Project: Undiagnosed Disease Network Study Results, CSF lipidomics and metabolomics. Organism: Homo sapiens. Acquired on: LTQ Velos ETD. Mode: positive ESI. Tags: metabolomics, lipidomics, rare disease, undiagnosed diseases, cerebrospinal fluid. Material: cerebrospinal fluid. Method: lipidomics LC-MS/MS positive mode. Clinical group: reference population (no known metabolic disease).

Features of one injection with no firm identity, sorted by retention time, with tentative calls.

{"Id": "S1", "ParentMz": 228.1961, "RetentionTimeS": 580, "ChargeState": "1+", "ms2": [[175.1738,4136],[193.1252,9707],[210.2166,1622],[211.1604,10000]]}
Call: Ion formula C13H26NO2+; adduct and structure open. A better scan would help confirm this. Much of the strong signal is not assigned to this ion.

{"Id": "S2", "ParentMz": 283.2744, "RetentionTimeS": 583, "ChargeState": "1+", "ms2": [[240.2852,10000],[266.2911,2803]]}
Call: Best ion formula, uncertain: C17H35N2O+. A better scan would help confirm this. Much of the strong signal is not assigned to this ion.

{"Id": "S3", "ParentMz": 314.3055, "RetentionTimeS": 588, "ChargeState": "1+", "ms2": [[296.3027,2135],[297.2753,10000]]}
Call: Ion formula C19H40NO2+; adduct and structure open.

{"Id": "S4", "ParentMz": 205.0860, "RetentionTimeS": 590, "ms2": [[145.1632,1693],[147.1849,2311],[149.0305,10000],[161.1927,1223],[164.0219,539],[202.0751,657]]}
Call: Best ion formula, uncertain: C12H13O3+. Much of the strong signal is not assigned to this ion.

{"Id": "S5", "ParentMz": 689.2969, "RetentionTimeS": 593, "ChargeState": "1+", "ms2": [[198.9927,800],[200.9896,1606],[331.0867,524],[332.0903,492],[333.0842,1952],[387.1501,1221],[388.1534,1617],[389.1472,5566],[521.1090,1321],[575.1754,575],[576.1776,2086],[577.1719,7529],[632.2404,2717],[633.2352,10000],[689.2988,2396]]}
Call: Losses from the precursor: C4H8 to 633.2352. Formula candidates: C40H41N4O7+ (87% of fragment height).

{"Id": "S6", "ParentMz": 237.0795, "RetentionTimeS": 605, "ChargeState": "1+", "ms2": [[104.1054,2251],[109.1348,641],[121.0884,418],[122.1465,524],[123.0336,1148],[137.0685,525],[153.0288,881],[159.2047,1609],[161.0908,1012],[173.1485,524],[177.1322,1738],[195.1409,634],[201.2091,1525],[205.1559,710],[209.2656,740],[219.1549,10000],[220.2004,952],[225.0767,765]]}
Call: Best ion formula, uncertain: C12H14ClN2O+. A better scan would help confirm this.

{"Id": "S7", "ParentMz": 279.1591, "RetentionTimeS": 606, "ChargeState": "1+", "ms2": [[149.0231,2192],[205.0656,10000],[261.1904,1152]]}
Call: Ion C16H23O4+, likely [M+H]+ of C16H22O4; structure open. Much of the strong signal is not assigned to this ion.

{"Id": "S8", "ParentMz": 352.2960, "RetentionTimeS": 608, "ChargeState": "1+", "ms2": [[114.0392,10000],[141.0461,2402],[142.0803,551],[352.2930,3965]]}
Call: Best ion formula, uncertain: C20H38N3O2+. A better scan would help confirm this. Much of the strong signal is not assigned to this ion.

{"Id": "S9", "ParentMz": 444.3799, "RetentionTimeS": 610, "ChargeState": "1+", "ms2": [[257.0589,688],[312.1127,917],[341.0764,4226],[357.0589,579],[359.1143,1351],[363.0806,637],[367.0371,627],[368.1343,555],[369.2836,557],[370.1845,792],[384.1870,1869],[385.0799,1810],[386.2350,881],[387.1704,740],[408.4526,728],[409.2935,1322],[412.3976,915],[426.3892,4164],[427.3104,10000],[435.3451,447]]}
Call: Reads as siloxane background ion. A better scan would help confirm this.

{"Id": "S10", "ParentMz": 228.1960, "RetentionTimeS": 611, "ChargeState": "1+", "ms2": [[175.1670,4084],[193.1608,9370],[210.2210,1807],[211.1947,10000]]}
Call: Best ion formula, uncertain: C13H26NO2+.

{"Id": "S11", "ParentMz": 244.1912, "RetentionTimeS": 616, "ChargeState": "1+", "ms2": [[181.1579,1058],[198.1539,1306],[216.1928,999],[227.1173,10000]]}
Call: Best ion formula, uncertain: C13H26NO3+. A better scan would help confirm this. Much of the strong signal is not assigned to this ion.

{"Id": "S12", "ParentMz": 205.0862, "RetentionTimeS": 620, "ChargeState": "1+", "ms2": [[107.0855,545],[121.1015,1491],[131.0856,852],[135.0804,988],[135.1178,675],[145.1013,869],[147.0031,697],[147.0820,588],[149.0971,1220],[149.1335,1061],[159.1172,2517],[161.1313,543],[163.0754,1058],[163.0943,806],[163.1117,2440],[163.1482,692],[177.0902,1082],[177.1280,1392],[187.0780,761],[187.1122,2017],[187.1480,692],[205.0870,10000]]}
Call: Best ion formula, uncertain: C12H13O3+. A better scan would help confirm this.

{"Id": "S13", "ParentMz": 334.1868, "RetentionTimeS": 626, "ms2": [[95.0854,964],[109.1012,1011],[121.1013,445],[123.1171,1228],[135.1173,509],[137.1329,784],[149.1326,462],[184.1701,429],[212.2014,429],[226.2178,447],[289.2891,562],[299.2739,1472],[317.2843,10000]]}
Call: Low-mass fragments fit 137.1329 C10H17+, 135.1173 C10H15+, 123.1171 C9H15+, 109.1012 C8H13+, 95.0854 C7H11+.

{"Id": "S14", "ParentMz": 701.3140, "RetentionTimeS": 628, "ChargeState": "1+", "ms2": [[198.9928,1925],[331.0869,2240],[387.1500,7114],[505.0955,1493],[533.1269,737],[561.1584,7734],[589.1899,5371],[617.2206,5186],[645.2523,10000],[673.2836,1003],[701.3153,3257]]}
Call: Losses from the precursor: C2H4 to 673.2836, C4H8 to 645.2523. Formula candidates: C35H50NaO13+ (93% of fragment height). If right, neutral C35H50O13, [M+Na]+. If C35H50NaO13+: assigned ions: 673.2836 C33H46NaO13+, 645.2523 C31H42NaO13+, 617.2206 C29H38NaO13+, 589.1899 C27H34NaO13+, 561.1584 C25H30NaO13+, 533.1269 C23H26NaO13+, 505.0955 C21H22NaO13+, 387.1500 C14H27O12+, 331.0869 C10H19O12+.

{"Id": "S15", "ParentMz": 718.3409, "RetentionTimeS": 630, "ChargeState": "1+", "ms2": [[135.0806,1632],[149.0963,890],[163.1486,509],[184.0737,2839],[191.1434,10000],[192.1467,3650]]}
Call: Low-mass fragments fit 163.1486 C12H19+, 149.0963 C10H13O+, 135.0806 C9H11O+.

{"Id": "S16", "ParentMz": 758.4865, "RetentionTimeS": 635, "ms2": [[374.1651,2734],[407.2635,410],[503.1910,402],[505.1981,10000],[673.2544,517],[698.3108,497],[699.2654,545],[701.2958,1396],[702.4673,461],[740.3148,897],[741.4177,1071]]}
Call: Formula candidates: C40H72NO10S+ (45% of fragment height).

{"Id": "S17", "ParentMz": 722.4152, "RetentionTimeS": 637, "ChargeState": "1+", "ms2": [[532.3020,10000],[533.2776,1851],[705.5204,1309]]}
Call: Best ion formula, uncertain: C42H57N3NaO6+. A better scan would help confirm this.

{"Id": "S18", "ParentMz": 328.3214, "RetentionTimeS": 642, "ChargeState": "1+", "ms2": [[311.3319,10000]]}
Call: Ion formula C20H42NO2+; adduct and structure open. A better scan would help confirm this. Much of the strong signal is not assigned to this ion.

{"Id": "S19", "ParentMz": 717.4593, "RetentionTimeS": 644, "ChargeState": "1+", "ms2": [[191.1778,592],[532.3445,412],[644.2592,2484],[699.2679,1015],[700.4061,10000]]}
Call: Best ion formula, uncertain: C42H61N4O6+. A better scan would help confirm this. Much of the strong signal is not assigned to this ion.

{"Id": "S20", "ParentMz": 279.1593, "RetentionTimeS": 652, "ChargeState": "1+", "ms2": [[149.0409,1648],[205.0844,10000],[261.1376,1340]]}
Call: Ion formula C16H23O4+; adduct and structure open. A better scan would help confirm this.

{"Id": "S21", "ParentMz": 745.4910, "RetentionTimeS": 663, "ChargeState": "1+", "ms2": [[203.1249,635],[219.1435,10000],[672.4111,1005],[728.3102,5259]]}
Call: Best ion formula, uncertain: C44H65N4O6+. This ion alone may not settle the call.

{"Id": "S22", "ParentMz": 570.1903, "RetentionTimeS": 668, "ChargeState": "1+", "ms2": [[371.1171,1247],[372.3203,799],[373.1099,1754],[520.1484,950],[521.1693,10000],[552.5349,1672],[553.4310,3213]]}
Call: Best ion formula, uncertain: C28H32N3O8S+. A better scan would help confirm this.
